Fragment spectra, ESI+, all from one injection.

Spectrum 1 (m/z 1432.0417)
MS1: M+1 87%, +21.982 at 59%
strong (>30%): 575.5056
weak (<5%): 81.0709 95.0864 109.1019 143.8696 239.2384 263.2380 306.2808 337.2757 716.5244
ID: The ion is C78H149N2O16P2+. Another ion of the same compound would help confirm this. Much of the strong signal is not assigned to this ion. tR 9.6 min. CE 25.

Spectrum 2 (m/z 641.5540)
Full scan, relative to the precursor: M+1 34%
strong (>30%): 355.3220 641.5540 [C42H73O4+ precursor]
medium (5-30%): 79.0553 [C6H7+] 81.0709 [C6H9+] 83.0866 [C6H11+] 85.1023 [C6H13+] 91.0552 [C7H7+] 93.0708 [C7H9+] 95.0865 [C7H11+] 97.1021 [C7H13+] 105.0708 [C8H9+] 109.1020 [C8H13+] 111.1179 [C8H15+] 119.0863 [C9H11+] 121.1023 [C9H13+] 123.1177 [C9H15+] 131.0865 [C10H11+] 133.1021 [C10H13+] 147.1174 [C11H15+] 203.1806 [C15H23+] 269.2287 [C20H29+] 409.3333 [C25H45O4+]
ID: Tentative composition C42H73O4+. tR 9.6 min. CE 25.

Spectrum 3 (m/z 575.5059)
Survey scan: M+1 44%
strong (>30%): 575.5056 [C37H67O4+ precursor]
medium (5-30%): 81.0709 [C6H9+] 83.0865 [C6H11+] 85.1022 [C6H13+] 95.0865 [C7H11+] 97.1022 [C7H13+] 109.1021 [C8H13+] 123.1177 [C9H15+] 239.2380 [C16H31O+] 263.2381
weak (<5%): 79.0552 [C6H7+] 93.0709 [C7H9+] 107.0865 [C8H11+] 121.1021 [C9H13+] 133.1019 [C10H13+] 135.1175 [C10H15+] 137.1333 [C10H17+] 147.1175 [C11H15+] 149.1332 [C11H17+] 161.1333 [C12H17+] 163.1488 [C12H19+] 175.1491 [C13H19+]
ID: Tentative composition C37H67O4+. This spectrum alone may not be enough to confirm it. tR 9.6 min. CE 25.

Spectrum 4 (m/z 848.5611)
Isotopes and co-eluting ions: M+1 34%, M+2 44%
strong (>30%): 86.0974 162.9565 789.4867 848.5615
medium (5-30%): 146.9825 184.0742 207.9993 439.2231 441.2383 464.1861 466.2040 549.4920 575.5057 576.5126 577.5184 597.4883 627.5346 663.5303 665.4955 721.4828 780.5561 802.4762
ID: The ion is C46H84KNO8P+. Another ion of the same compound would help confirm this. tR 9.6 min. CE 25.

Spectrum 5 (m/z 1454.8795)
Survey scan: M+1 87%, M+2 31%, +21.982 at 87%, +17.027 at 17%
strong (>30%): 186.0770 [C8H12NO4+] 204.0876 [C8H14NO5+] 264.2697
medium (5-30%): 126.0558 [C6H8NO2+] 138.0556 [C7H8NO2+] 144.0659 [C6H10NO3+] 168.0661 [C8H10NO3+] 290.0887 [C11H16NO8+] 366.1412 584.5801 602.5903 738.5073 764.6451 1144.7667 [C57H110NO21+] 1145.7593 [C56H109N2O21+] 1146.7661
weak (<5%): 252.2691 282.2808 [C18H36NO+] 308.0985 597.4835 926.6877 1147.7539
ID: C71H128N3O27+; most likely C71H127N3O27 as [M+H]+. No structure assigned. Likely class: Sphingolipids. tR 9.6 min. CE 25.

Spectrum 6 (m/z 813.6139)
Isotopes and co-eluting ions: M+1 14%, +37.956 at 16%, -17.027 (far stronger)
strong (>30%): 184.0742 [C5H15NO4P+] 185.0778 628.5409
medium (5-30%): 86.0974 [C5H12N+] 186.0786 341.3065 342.3091 813.6038
weak (<5%): 81.0711 87.1009 91.0552 95.0866 119.0859 125.0000 146.9829 187.0817 203.1810 267.2704 627.5377 636.5035 672.5153 807.5753
ID: Tentative composition C45H86N2O8P+. tR 9.7 min. CE 25.

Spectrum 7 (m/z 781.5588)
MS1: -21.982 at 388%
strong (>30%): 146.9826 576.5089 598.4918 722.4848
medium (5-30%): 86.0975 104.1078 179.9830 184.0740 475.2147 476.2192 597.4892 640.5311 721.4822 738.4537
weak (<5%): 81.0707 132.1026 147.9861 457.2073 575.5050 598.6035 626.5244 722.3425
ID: Probably PC 36:5, C44H78NO8P, as [M+H]+. What was isolated is the M+1 isotope of that ion. tR 9.7 min. CE 25.

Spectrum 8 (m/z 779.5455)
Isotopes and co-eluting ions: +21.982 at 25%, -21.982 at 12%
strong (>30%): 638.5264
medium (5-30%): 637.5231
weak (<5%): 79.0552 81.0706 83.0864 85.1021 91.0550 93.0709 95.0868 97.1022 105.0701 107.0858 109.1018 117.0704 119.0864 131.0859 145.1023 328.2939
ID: Tentative composition C44H77NO8P+. What was isolated is the M+1 isotope of that ion. tR 9.7 min. CE 25.

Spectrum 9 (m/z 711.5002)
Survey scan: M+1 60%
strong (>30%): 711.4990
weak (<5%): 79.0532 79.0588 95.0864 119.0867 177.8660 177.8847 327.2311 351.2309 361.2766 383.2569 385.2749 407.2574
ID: Tentative composition C45H68NaO5+. tR 9.7 min. CE 25.

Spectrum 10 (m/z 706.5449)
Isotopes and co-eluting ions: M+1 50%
strong (>30%): 81.0710 [C6H9+] 91.0551 [C7H7+] 93.0709 [C7H9+] 105.0708 [C8H9+] 119.0864 [C9H11+] 133.1021 [C10H13+] 203.1803 [C15H23+] 361.2749 385.2757 [C25H37O3+]
medium (5-30%): 79.0553 [C6H7+] 95.0864 [C7H11+] 107.0865 [C8H11+] 109.1022 [C8H13+] 117.0711 [C9H9+] 121.1021 [C9H13+] 131.0866 [C10H11+] 145.1016 [C11H13+] 147.1182 [C11H15+] 157.1020 [C12H13+] 171.1183 [C13H15+] 184.0744 [C9H12O4+•] 269.2273
ID: Tentative composition C45H72NO5+. tR 9.7 min. CE 25.

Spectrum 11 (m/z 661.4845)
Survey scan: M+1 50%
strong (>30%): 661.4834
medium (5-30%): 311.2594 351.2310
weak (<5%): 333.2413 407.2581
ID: Tentative composition C41H66NaO5+. Another ion of the same compound would help confirm this. tR 9.7 min. CE 25.

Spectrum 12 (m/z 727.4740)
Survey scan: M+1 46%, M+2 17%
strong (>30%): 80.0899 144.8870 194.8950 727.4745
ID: The ion is C45H68KO5+. Another ion of the same compound would help confirm this. Much of the strong signal is not assigned to this ion. tR 9.7 min. CE 25.

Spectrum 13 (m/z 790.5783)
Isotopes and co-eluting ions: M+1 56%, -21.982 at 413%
strong (>30%): 607.5092 731.5021 [C41H73NaO7P+ (C3H9N lost)] 790.5742 [C44H82NNaO7P+ precursor]
medium (5-30%): 85.1021 [C6H13+] 86.0974 [C5H12N+] 146.9825 [C2H5NaO4P+] 164.0094 [C2H8NNaO4P+] 585.5267 [C37H70NaO3+] 649.5163
weak (<5%): 95.0866 120.9670 184.0748 605.5408 627.5292 648.5063 747.4844
ID: Tentative composition C44H82NNaO7P+. tR 9.7 min. CE 25.

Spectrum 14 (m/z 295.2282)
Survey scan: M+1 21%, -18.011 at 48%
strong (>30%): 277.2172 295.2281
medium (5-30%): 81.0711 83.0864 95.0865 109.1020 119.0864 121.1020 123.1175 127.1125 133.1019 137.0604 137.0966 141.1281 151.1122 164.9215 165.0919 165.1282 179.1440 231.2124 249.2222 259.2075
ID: The ion is C18H31O3+. tR 9.8 min. CE 25.

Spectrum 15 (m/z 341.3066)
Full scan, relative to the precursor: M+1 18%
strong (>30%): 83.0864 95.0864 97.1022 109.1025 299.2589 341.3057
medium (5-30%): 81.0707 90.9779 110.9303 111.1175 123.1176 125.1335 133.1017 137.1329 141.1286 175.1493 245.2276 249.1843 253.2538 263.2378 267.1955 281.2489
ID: Small ions: 141.1286 C9H17O+, 133.1017 C10H13+, 125.1335 C9H17+, 123.1176 C9H15+, 111.1175 C8H15+, 109.1025 C8H13+, 97.1022 C7H13+, 95.0864 C7H11+, 83.0864 C6H11+, 81.0707 C6H9+. Formula: undetermined. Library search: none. tR 9.8 min. CE 25.

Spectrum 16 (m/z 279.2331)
strong (>30%): 81.0709 [C6H9+] 95.0864 [C7H11+] 149.0241 279.2324 [C18H31O2+ precursor]
medium (5-30%): 80.9489 83.0863 [C6H11+] 93.0707 [C7H9+] 107.0863 [C8H11+] 109.1021 [C8H13+] 121.1021 [C9H13+] 123.1177 [C9H15+] 131.0869 [C10H11+] 135.1174 [C10H15+] 137.1329 [C10H17+] 147.1176 [C11H15+] 149.0970 [C10H13O+] 149.1331 [C11H17+] 161.1331 [C12H17+] 219.2117 [C16H27+ (C2H4O2 lost)] 233.2275 [C17H29+ (CH2O2 lost)] 243.2111 261.2226 [C18H29O+ (H2O lost)]
ID: The ion is C18H31O2+. The spectrum may be mixed. tR 9.8 min. CE 25.

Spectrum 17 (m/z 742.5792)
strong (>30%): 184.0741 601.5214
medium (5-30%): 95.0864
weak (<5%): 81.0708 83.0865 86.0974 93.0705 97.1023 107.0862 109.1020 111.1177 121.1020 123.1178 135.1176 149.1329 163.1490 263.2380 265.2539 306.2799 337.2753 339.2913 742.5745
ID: Tentative composition C42H81NO7P+. The spectrum may be mixed. tR 9.8 min. CE 25.

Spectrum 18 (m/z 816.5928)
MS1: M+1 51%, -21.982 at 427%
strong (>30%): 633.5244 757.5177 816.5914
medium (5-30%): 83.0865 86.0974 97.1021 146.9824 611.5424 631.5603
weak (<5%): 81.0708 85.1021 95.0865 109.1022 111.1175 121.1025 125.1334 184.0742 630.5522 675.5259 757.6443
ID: The ion is C46H84NNaO7P+. tR 9.8 min. CE 25.

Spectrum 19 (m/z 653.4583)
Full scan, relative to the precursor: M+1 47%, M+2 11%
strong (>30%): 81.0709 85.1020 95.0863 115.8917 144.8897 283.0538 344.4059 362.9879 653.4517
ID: The ion is C39H66KO5+. Another ion of the same compound would help confirm this. tR 9.8 min. CE 25.

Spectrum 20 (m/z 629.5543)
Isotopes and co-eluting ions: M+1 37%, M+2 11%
strong (>30%): 341.3064 629.5538 [C41H73O4+ precursor]
medium (5-30%): 79.0552 [C6H7+] 81.0709 [C6H9+] 83.0865 [C6H11+] 85.1022 [C6H13+] 91.0552 [C7H7+] 93.0708 [C7H9+] 95.0865 [C7H11+] 97.1021 [C7H13+] 107.0865 [C8H11+] 109.1021 [C8H13+] 111.1176 [C8H15+] 121.1021 [C9H13+] 123.1177 [C9H15+] 135.1178 [C10H15+] 205.1963 [C15H25+] 267.2697 [C18H35O+] 271.2430 395.3181 [C24H43O4+]
weak (<5%): 119.0863 [C9H11+] 131.0865 [C10H11+]
ID: Tentative composition C41H73O4+. tR 9.8 min. CE 25.

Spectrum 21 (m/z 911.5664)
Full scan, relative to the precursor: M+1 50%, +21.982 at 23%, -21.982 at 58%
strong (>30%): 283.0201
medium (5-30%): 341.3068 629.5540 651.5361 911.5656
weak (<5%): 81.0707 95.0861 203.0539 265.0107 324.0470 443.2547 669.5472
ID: The ion is C47H85NaO13P+. tR 9.8 min. CE 25.

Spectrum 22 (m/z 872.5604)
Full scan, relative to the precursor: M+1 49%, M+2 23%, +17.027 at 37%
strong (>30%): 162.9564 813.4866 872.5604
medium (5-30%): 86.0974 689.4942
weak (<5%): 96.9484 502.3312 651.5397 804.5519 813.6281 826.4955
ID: The ion is C48H84KNO8P+. Another ion of the same compound would help confirm this. tR 9.9 min. CE 25.

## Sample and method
Sample origin: Mus musculus
MS platform: Thermo Q Exactive Plus Orbitrap
Method: positive mode, reversed phase C18
Treatment: normal diet
Time: 16 weeks
Genotype: LBP overexpression knock-in (LBP KI/KI)
Material: liver
Sample: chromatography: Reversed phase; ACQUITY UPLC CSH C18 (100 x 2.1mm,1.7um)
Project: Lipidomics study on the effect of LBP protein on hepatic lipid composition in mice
